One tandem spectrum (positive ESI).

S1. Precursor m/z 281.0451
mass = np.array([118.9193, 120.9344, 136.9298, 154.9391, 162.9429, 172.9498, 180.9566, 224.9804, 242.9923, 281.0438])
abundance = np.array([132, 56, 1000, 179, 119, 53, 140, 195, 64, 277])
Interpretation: Reads as inorganic or metal-containing ion. Estimated probability 0.65. tR 167 s.

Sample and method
Source given for the study: Marine Sediment
MS platform: impact
Extract: 50% methanol
Material: marine reef sediment
Method: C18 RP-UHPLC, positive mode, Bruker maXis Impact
Data set: SEED Sediment Samples Dec 2018
